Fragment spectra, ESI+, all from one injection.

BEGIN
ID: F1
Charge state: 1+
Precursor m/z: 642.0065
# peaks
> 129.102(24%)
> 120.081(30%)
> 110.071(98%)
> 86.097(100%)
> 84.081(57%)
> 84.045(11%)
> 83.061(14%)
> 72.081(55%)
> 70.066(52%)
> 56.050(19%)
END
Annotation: Low-mass fragments fit 120.081 C8H10N+, 110.071 C5H8N3+, 86.097 C5H12N+, 84.081 C5H10N+, 84.045 C4H6NO+, 83.061 C4H7N2+, 72.081 C4H10N+, 70.066 C4H8N+, 56.050 C3H6N+. Often a marker: 120.081 (phenylalanine immonium), 110.071 (histidine immonium), 84.081 (lysine or pipecolate immonium); isomers are possible. Eluted at 5.8 min.

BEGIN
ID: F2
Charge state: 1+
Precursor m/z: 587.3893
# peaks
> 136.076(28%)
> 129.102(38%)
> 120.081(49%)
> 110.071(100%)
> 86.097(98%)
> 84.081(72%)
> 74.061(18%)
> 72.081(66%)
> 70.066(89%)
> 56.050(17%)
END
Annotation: Low-mass fragments fit 120.081 C8H10N+, 110.071 C5H8N3+, 86.097 C5H12N+, 84.081 C5H10N+, 74.061 C3H8NO+, 72.081 C4H10N+, 70.066 C4H8N+, 56.050 C3H6N+. Often a marker: 120.081 (phenylalanine immonium), 110.071 (histidine immonium), 86.097 (leucine or isoleucine immonium); isomers are possible. Eluted at 5.8 min.

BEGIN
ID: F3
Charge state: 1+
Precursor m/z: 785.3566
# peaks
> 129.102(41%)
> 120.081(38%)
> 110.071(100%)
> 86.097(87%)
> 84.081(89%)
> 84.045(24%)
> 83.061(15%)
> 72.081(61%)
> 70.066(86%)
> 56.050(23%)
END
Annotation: Low-mass fragments fit 120.081 C8H10N+, 110.071 C5H8N3+, 86.097 C5H12N+, 84.081 C5H10N+, 84.045 C4H6NO+, 83.061 C4H7N2+, 72.081 C4H10N+, 70.066 C4H8N+, 56.050 C3H6N+. Often a marker: 120.081 (phenylalanine immonium), 110.071 (histidine immonium), 84.081 (lysine or pipecolate immonium); isomers are possible. Eluted at 5.8 min.

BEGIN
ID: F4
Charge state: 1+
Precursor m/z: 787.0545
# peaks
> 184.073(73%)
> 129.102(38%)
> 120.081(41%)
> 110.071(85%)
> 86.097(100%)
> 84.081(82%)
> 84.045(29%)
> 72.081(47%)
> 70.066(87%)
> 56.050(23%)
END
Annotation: Low-mass fragments fit 120.081 C8H10N+, 110.071 C5H8N3+, 86.097 C5H12N+, 84.081 C5H10N+, 84.045 C4H6NO+, 72.081 C4H10N+, 70.066 C4H8N+, 56.050 C3H6N+. Often a marker: 120.081 (phenylalanine immonium), 110.071 (histidine immonium), 84.081 (lysine or pipecolate immonium); isomers are possible. Eluted at 5.9 min.

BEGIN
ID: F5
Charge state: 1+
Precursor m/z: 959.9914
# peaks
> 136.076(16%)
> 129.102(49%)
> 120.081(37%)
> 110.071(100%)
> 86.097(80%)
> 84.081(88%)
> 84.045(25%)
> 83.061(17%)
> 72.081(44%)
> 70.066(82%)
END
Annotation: Low-mass fragments fit 120.081 C8H10N+, 110.071 C5H8N3+, 86.097 C5H12N+, 84.081 C5H10N+, 84.045 C4H6NO+, 83.061 C4H7N2+, 72.081 C4H10N+, 70.066 C4H8N+. Often a marker: 120.081 (phenylalanine immonium), 110.071 (histidine immonium), 86.097 (leucine or isoleucine immonium); isomers are possible. Eluted at 5.9 min.

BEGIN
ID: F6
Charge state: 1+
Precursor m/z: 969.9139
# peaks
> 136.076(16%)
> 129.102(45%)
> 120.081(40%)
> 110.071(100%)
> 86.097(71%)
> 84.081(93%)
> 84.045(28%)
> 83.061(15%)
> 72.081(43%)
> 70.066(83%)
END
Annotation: Low-mass fragments fit 120.081 C8H10N+, 110.071 C5H8N3+, 86.097 C5H12N+, 84.081 C5H10N+, 84.045 C4H6NO+, 83.061 C4H7N2+, 72.081 C4H10N+, 70.066 C4H8N+. Often a marker: 120.081 (phenylalanine immonium), 110.071 (histidine immonium), 84.081 (lysine or pipecolate immonium); isomers are possible. Eluted at 5.9 min.

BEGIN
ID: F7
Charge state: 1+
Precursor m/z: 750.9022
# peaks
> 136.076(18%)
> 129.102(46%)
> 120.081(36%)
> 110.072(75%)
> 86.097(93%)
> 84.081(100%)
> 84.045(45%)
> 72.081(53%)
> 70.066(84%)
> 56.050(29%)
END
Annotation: Low-mass fragments fit 120.081 C8H10N+, 110.072 C5H8N3+, 86.097 C5H12N+, 84.081 C5H10N+, 84.045 C4H6NO+, 72.081 C4H10N+, 70.066 C4H8N+, 56.050 C3H6N+. Often a marker: 120.081 (phenylalanine immonium), 110.072 (histidine immonium), 84.081 (lysine or pipecolate immonium); isomers are possible. Eluted at 5.9 min.

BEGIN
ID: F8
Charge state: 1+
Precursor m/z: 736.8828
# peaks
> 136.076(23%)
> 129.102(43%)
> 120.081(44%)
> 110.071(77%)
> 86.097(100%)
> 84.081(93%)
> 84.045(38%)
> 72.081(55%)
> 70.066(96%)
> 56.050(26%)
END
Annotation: Low-mass fragments fit 120.081 C8H10N+, 110.071 C5H8N3+, 86.097 C5H12N+, 84.081 C5H10N+, 84.045 C4H6NO+, 72.081 C4H10N+, 70.066 C4H8N+, 56.050 C3H6N+. Often a marker: 120.081 (phenylalanine immonium), 110.071 (histidine immonium), 84.081 (lysine or pipecolate immonium); isomers are possible. Eluted at 5.9 min.

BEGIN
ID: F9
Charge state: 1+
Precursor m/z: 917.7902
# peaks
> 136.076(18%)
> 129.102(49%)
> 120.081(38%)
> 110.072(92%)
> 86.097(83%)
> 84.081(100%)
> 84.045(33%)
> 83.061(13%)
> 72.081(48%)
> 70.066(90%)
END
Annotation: Low-mass fragments fit 120.081 C8H10N+, 110.072 C5H8N3+, 86.097 C5H12N+, 84.081 C5H10N+, 84.045 C4H6NO+, 83.061 C4H7N2+, 72.081 C4H10N+, 70.066 C4H8N+. Often a marker: 120.081 (phenylalanine immonium), 110.072 (histidine immonium), 84.081 (lysine or pipecolate immonium); isomers are possible. Eluted at 5.9 min.

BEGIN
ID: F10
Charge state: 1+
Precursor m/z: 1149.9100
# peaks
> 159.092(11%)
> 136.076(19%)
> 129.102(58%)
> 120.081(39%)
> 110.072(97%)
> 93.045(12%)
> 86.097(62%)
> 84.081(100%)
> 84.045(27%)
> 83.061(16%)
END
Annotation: Low-mass fragments fit 159.092 C10H11N2+, 120.081 C8H10N+, 93.045 C5H5N2+, 86.097 C5H12N+, 84.081 C5H10N+, 84.045 C4H6NO+, 83.061 C4H7N2+. Often a marker: 120.081 (phenylalanine immonium), 84.081 (lysine or pipecolate immonium), 84.045 (glutamate or glutamine fragment); isomers are possible. Eluted at 5.9 min.

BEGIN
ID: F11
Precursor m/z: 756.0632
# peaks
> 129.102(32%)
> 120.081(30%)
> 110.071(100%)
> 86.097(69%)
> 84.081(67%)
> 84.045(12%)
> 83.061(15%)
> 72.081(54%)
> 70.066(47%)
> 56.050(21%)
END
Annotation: Low-mass fragments fit 120.081 C8H10N+, 110.071 C5H8N3+, 86.097 C5H12N+, 84.081 C5H10N+, 84.045 C4H6NO+, 83.061 C4H7N2+, 72.081 C4H10N+, 70.066 C4H8N+, 56.050 C3H6N+. Often a marker: 120.081 (phenylalanine immonium), 110.071 (histidine immonium), 86.097 (leucine or isoleucine immonium); isomers are possible. Eluted at 6.0 min.

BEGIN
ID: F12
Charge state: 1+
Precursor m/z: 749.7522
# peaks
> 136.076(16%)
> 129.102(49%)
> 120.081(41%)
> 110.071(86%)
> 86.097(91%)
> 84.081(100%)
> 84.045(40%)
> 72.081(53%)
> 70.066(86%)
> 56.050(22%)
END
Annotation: Low-mass fragments fit 120.081 C8H10N+, 110.071 C5H8N3+, 86.097 C5H12N+, 84.081 C5H10N+, 84.045 C4H6NO+, 72.081 C4H10N+, 70.066 C4H8N+, 56.050 C3H6N+. Often a marker: 120.081 (phenylalanine immonium), 110.071 (histidine immonium), 86.097 (leucine or isoleucine immonium); isomers are possible. Eluted at 6.0 min.

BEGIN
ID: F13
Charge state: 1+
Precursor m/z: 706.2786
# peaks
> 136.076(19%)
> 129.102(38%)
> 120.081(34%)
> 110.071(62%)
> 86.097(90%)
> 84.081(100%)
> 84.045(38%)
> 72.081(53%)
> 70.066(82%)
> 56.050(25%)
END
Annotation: Low-mass fragments fit 120.081 C8H10N+, 110.071 C5H8N3+, 86.097 C5H12N+, 84.081 C5H10N+, 84.045 C4H6NO+, 72.081 C4H10N+, 70.066 C4H8N+, 56.050 C3H6N+. Often a marker: 120.081 (phenylalanine immonium), 110.071 (histidine immonium), 84.081 (lysine or pipecolate immonium); isomers are possible. Eluted at 6.0 min.

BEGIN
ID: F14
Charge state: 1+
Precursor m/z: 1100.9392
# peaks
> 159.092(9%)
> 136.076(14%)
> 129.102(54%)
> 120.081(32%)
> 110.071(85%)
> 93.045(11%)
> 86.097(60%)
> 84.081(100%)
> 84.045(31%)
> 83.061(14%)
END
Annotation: Low-mass fragments fit 159.092 C10H11N2+, 120.081 C8H10N+, 110.071 C5H8N3+, 93.045 C5H5N2+, 86.097 C5H12N+, 84.081 C5H10N+, 84.045 C4H6NO+, 83.061 C4H7N2+. Often a marker: 120.081 (phenylalanine immonium), 110.071 (histidine immonium), 86.097 (leucine or isoleucine immonium); isomers are possible. Eluted at 6.0 min.

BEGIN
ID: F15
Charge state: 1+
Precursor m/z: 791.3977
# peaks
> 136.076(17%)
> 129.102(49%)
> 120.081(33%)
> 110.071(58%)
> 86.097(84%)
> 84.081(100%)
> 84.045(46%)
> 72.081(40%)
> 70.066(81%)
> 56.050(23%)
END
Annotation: Low-mass fragments fit 120.081 C8H10N+, 110.071 C5H8N3+, 86.097 C5H12N+, 84.081 C5H10N+, 84.045 C4H6NO+, 72.081 C4H10N+, 70.066 C4H8N+, 56.050 C3H6N+. Often a marker: 120.081 (phenylalanine immonium), 110.071 (histidine immonium), 86.097 (leucine or isoleucine immonium); isomers are possible. Eluted at 6.0 min.

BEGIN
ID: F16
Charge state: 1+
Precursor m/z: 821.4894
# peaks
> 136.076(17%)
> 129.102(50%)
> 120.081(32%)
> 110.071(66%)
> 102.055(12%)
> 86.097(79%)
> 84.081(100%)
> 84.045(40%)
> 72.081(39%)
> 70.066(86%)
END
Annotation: Low-mass fragments fit 120.081 C8H10N+, 110.071 C5H8N3+, 102.055 C4H8NO2+, 86.097 C5H12N+, 84.081 C5H10N+, 84.045 C4H6NO+, 72.081 C4H10N+, 70.066 C4H8N+. Often a marker: 120.081 (phenylalanine immonium), 110.071 (histidine immonium), 86.097 (leucine or isoleucine immonium); isomers are possible. Eluted at 6.0 min.

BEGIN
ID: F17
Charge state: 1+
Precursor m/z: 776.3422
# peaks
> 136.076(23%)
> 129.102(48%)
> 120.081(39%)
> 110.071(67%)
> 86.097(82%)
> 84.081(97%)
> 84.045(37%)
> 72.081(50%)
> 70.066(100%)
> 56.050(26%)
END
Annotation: Low-mass fragments fit 120.081 C8H10N+, 110.071 C5H8N3+, 86.097 C5H12N+, 84.081 C5H10N+, 84.045 C4H6NO+, 72.081 C4H10N+, 70.066 C4H8N+, 56.050 C3H6N+. Often a marker: 120.081 (phenylalanine immonium), 110.071 (histidine immonium), 86.097 (leucine or isoleucine immonium); isomers are possible. Eluted at 6.0 min.

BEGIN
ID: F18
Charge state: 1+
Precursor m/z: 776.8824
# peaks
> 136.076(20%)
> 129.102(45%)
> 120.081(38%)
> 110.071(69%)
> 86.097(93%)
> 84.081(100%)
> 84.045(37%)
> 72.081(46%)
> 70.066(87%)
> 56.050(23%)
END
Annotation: Low-mass fragments fit 120.081 C8H10N+, 110.071 C5H8N3+, 86.097 C5H12N+, 84.081 C5H10N+, 84.045 C4H6NO+, 72.081 C4H10N+, 70.066 C4H8N+, 56.050 C3H6N+. Often a marker: 120.081 (phenylalanine immonium), 110.071 (histidine immonium), 86.097 (leucine or isoleucine immonium); isomers are possible. Eluted at 6.0 min.

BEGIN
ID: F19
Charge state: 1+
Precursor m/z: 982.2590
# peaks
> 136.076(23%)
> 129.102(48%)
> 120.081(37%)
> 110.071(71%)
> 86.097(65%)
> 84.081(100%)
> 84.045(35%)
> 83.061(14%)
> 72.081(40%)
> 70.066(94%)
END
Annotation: Low-mass fragments fit 120.081 C8H10N+, 110.071 C5H8N3+, 86.097 C5H12N+, 84.081 C5H10N+, 84.045 C4H6NO+, 83.061 C4H7N2+, 72.081 C4H10N+, 70.066 C4H8N+. Often a marker: 120.081 (phenylalanine immonium), 110.071 (histidine immonium), 86.097 (leucine or isoleucine immonium); isomers are possible. Eluted at 6.0 min.

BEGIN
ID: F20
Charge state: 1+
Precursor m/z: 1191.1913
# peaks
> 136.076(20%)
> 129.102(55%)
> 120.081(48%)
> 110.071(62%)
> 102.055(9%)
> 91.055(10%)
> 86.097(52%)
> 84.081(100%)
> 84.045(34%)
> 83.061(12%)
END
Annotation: Low-mass fragments fit 120.081 C8H10N+, 110.071 C5H8N3+, 102.055 C4H8NO2+, 91.055 C7H7+, 86.097 C5H12N+, 84.081 C5H10N+, 84.045 C4H6NO+, 83.061 C4H7N2+. Often a marker: 120.081 (phenylalanine immonium), 110.071 (histidine immonium), 86.097 (leucine or isoleucine immonium); isomers are possible. Eluted at 6.0 min.

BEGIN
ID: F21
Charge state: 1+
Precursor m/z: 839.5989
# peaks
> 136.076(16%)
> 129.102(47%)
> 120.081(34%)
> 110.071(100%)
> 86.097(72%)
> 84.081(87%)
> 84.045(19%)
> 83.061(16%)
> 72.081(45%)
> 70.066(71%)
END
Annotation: Low-mass fragments fit 120.081 C8H10N+, 110.071 C5H8N3+, 86.097 C5H12N+, 84.081 C5H10N+, 84.045 C4H6NO+, 83.061 C4H7N2+, 72.081 C4H10N+, 70.066 C4H8N+. Often a marker: 120.081 (phenylalanine immonium), 110.071 (histidine immonium), 86.097 (leucine or isoleucine immonium); isomers are possible. Eluted at 6.0 min.

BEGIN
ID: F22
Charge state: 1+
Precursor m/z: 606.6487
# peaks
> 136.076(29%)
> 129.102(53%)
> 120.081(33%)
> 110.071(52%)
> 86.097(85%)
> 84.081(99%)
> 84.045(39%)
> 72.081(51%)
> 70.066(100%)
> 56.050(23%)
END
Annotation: Low-mass fragments fit 120.081 C8H10N+, 110.071 C5H8N3+, 86.097 C5H12N+, 84.081 C5H10N+, 84.045 C4H6NO+, 72.081 C4H10N+, 70.066 C4H8N+, 56.050 C3H6N+. Often a marker: 120.081 (phenylalanine immonium), 110.071 (histidine immonium), 86.097 (leucine or isoleucine immonium); isomers are possible. Eluted at 6.0 min.

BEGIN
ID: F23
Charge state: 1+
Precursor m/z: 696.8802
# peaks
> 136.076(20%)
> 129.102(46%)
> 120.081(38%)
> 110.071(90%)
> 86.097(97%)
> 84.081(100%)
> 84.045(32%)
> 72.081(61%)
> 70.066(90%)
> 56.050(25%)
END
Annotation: Low-mass fragments fit 120.081 C8H10N+, 110.071 C5H8N3+, 86.097 C5H12N+, 84.081 C5H10N+, 84.045 C4H6NO+, 72.081 C4H10N+, 70.066 C4H8N+, 56.050 C3H6N+. Often a marker: 120.081 (phenylalanine immonium), 110.071 (histidine immonium), 86.097 (leucine or isoleucine immonium); isomers are possible. Eluted at 6.1 min.

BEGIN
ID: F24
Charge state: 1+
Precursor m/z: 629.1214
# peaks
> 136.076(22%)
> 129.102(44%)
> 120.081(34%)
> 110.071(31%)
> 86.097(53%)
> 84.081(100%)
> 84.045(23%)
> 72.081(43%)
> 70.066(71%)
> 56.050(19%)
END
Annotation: Low-mass fragments fit 120.081 C8H10N+, 110.071 C5H8N3+, 86.097 C5H12N+, 84.081 C5H10N+, 84.045 C4H6NO+, 72.081 C4H10N+, 70.066 C4H8N+, 56.050 C3H6N+. Often a marker: 120.081 (phenylalanine immonium), 110.071 (histidine immonium), 86.097 (leucine or isoleucine immonium); isomers are possible. Eluted at 6.1 min.

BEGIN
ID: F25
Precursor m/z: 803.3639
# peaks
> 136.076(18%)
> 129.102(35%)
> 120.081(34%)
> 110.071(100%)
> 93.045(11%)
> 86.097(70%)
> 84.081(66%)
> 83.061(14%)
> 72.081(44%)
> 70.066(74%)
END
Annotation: Low-mass fragments fit 120.081 C8H10N+, 110.071 C5H8N3+, 93.045 C5H5N2+, 86.097 C5H12N+, 84.081 C5H10N+, 83.061 C4H7N2+, 72.081 C4H10N+, 70.066 C4H8N+. Often a marker: 120.081 (phenylalanine immonium), 110.071 (histidine immonium), 86.097 (leucine or isoleucine immonium); isomers are possible. Eluted at 6.1 min.

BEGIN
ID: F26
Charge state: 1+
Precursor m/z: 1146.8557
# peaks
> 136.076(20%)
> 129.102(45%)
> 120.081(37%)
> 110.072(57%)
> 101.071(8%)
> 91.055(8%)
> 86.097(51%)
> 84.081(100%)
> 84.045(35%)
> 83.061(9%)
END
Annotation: Low-mass fragments fit 120.081 C8H10N+, 110.072 C5H8N3+, 101.071 C4H9N2O+, 91.055 C7H7+, 86.097 C5H12N+, 84.081 C5H10N+, 84.045 C4H6NO+, 83.061 C4H7N2+. Often a marker: 120.081 (phenylalanine immonium), 110.072 (histidine immonium), 86.097 (leucine or isoleucine immonium); isomers are possible. Eluted at 6.1 min.

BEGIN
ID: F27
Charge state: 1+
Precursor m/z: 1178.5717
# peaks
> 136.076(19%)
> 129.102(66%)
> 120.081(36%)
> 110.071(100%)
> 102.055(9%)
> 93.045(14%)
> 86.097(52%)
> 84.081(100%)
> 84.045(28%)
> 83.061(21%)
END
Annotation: Low-mass fragments fit 120.081 C8H10N+, 110.071 C5H8N3+, 102.055 C4H8NO2+, 93.045 C5H5N2+, 86.097 C5H12N+, 84.081 C5H10N+, 84.045 C4H6NO+, 83.061 C4H7N2+. Often a marker: 120.081 (phenylalanine immonium), 110.071 (histidine immonium), 86.097 (leucine or isoleucine immonium); isomers are possible. Eluted at 6.1 min.

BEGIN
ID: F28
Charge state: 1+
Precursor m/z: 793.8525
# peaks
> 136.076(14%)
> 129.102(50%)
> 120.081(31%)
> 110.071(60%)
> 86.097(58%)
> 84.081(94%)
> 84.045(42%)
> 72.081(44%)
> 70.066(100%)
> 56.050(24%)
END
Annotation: Low-mass fragments fit 120.081 C8H10N+, 110.071 C5H8N3+, 86.097 C5H12N+, 84.081 C5H10N+, 84.045 C4H6NO+, 72.081 C4H10N+, 70.066 C4H8N+, 56.050 C3H6N+. Often a marker: 120.081 (phenylalanine immonium), 110.071 (histidine immonium), 86.097 (leucine or isoleucine immonium); isomers are possible. Eluted at 6.1 min.

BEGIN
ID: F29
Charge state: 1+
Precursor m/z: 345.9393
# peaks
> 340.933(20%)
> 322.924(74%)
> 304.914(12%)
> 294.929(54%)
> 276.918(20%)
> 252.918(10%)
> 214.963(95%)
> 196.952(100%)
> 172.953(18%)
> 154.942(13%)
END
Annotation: Likely inorganic or metal-containing ion. Eluted at 7.3 min.

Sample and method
Source: Golden Syrian hamster
Instrument: Q Exactive Plus
Study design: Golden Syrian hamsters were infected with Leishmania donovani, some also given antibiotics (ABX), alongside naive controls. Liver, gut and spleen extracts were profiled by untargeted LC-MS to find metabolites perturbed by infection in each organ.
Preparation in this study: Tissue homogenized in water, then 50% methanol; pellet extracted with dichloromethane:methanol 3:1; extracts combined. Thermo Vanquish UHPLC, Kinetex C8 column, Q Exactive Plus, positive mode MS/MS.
Health: uninfected
Method: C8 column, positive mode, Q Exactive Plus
Material: spleen
Treatment: antibiotics
Project: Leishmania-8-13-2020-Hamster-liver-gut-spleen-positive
